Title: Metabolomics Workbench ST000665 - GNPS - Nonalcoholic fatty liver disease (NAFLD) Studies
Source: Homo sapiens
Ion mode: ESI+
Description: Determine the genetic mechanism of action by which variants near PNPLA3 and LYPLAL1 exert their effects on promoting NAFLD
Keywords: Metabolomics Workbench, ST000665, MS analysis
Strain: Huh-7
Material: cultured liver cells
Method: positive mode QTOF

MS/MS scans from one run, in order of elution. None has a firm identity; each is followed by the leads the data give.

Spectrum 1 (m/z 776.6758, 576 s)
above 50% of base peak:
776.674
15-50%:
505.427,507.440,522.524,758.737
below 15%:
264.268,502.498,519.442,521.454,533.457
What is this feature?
Composition C48H90NO6+; not identified further. Likely class: Glycerolipids. Confidence 0.99.

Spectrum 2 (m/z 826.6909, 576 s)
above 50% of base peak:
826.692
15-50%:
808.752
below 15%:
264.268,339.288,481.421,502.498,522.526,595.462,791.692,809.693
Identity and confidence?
Best ion formula, uncertain: C52H92NO6+.

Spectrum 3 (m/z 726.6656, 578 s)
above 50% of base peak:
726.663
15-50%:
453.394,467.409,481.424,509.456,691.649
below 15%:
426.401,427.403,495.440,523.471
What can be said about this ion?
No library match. No formula scored well.

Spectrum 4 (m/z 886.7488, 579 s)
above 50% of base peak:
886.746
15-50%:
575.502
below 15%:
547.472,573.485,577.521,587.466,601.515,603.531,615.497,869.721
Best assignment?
Best ion formula, uncertain: C55H100NO7+.

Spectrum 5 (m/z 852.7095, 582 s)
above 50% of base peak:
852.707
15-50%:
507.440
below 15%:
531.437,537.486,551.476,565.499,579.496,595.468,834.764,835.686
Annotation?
Likely formula C54H90O6 ([M+NH4]+, ion C54H94NO6+). Confidence 0.90.

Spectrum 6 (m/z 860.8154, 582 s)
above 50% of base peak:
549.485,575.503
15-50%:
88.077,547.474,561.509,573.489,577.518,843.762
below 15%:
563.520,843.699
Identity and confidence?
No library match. No formula scored well. Small ions: 88.077 C4H10NO+.

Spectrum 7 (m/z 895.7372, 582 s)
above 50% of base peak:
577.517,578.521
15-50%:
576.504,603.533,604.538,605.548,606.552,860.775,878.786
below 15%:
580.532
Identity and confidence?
Composition C55H100NaO7+; not identified further. This ion alone may not settle the call.

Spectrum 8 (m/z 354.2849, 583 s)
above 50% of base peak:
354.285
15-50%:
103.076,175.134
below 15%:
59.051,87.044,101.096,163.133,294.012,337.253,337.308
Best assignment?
Likely formula C17H36O6 ([M+NH4]+, ion C17H40NO6+). Confidence 0.82.
Structure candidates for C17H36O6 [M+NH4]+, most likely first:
CCCCOCCOCCOCOCCOCCOCCCC, p=0.36
other, p=0.64

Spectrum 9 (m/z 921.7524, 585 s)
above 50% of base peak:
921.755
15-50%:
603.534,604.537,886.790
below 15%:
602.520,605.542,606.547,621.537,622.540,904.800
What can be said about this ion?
Composition C57H102NaO7+; not identified further. This ion alone may not settle the call.

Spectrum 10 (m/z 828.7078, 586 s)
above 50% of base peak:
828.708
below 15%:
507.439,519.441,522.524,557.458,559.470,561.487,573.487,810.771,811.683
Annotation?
Composition C52H94NO6+; not identified further. Confidence 0.98.

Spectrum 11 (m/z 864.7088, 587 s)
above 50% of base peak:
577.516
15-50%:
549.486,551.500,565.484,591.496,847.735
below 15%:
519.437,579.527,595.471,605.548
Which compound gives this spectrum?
Best ion formula, uncertain: C53H95NNaO6+. This ion alone may not settle the call. Confidence 0.78.

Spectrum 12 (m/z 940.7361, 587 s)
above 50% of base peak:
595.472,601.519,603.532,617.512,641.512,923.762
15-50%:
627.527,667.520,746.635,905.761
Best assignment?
Composition C61H98NO6+; not identified further. Confidence 0.98.

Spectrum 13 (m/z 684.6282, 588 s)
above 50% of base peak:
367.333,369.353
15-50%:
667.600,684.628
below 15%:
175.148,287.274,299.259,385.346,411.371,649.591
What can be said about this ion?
Best ion formula, uncertain: C45H82NO3+. Confidence 0.65.
Structure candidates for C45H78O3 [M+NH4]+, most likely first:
CCCCCCCCC=CCCCCCCCC(=O)OC1CC(O)CC2=CCC3C4CCC(C(C)CCCC(C)C)C4(C)CCC3C21C, p=0.17
CCCCCCCCC=CCCCCCCCC(=O)OC1CCC2(C)C(=CC(O)C3C2CCC2(C)C(C(C)CCCC(C)C)CCC32)C1, p=0.12
CCCCCCCCC=CCCCCCCCC(=O)OC1C=C2CC(O)CCC2(C)C2CCC3(C)C(C(C)CCCC(C)C)CCC3C12, p=0.10
other, p=0.61

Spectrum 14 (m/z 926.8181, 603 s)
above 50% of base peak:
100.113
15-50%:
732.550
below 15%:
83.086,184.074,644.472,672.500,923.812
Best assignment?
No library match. No formula scored well. Small ions: 100.113 C6H14N+, 83.086 C6H11+.

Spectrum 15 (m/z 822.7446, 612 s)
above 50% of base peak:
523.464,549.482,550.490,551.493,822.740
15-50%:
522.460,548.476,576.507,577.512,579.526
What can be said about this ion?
Best ion formula, uncertain: C51H98NO6+. What was isolated is the M+2 isotope of that ion.

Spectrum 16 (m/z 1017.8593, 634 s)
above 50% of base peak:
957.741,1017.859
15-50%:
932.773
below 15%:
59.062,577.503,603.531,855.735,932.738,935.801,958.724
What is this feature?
Composition C65H113N2O6+; not identified further. This ion alone may not settle the call.

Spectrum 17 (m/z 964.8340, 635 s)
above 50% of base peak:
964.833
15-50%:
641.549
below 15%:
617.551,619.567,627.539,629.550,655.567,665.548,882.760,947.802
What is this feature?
Best ion formula, uncertain: C62H110NO6+. Confidence 0.90.

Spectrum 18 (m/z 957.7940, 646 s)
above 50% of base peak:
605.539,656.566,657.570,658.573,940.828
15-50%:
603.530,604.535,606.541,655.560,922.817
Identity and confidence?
Best ion formula, uncertain: C61H106NaO6+. This ion alone may not settle the call.

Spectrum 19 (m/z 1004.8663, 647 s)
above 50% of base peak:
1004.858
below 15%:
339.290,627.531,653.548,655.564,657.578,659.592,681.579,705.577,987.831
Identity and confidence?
Composition C65H114NO6+; not identified further.

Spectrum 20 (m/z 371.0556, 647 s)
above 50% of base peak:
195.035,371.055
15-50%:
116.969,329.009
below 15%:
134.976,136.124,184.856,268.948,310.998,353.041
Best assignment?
Likely metal adduct ion. Confidence 0.78.

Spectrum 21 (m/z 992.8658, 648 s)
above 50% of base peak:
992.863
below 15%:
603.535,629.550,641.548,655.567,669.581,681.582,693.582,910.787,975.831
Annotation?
Composition C64H114NO6+; not identified further. Confidence 0.95.

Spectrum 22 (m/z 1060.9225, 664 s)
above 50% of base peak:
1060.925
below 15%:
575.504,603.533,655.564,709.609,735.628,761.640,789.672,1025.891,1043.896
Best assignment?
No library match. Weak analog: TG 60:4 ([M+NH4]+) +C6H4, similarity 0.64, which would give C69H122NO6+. No formula scored well. Precursor loses NH3 to 1043.896.

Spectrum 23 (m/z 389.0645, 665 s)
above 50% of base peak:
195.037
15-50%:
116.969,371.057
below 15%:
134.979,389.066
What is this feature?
The ion at 195.037 would be the monomer if this is a proton-bound dimer. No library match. No formula scored well.

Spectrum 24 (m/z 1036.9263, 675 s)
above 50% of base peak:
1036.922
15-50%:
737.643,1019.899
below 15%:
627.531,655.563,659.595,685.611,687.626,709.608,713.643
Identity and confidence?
Best ion formula, uncertain: C67H122NO6+.

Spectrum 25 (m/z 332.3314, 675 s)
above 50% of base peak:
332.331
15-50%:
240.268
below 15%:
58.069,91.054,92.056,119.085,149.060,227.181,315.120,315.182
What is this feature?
Best ion formula, uncertain: C23H42N+. The call may need more than this one scan.

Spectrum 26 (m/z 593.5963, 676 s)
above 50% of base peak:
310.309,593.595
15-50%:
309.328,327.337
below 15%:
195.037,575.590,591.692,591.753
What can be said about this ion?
[M+H]+ of C38H76N2O2; probably CCCCCCCCCCCCCCCCCC(=O)NCCNC(=O)CCCCCCCCCCCCCCCCC or a near isomer. Likely class: Fatty Acyls. Confidence 0.74.
Structure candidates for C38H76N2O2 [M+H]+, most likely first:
CCCCCCCCCCCCCCCCCC(=O)NCCNC(=O)CCCCCCCCCCCCCCCCC, p=0.74
other, p=0.26

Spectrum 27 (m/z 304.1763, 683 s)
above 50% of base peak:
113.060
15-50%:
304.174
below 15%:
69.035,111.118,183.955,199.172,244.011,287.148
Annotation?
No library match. Candidate ion formulas, none certain: C14H26NO6+, score 0.78. Small ions: 113.060 C6H9O2+.

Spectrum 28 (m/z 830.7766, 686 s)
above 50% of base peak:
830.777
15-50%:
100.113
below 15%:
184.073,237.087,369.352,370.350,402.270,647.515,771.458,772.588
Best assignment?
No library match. No formula scored well. Small ions: 100.113 C6H14N+.

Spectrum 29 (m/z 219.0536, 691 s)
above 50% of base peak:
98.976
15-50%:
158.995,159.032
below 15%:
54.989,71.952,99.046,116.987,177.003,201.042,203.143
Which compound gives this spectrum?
Likely metal adduct ion. Confidence 0.60.

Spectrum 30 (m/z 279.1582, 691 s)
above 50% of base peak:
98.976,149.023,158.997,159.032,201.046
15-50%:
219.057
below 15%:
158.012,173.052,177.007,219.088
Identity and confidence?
Likely calcium adduct ion: CaC10H27N2O4+. Confidence 0.73.
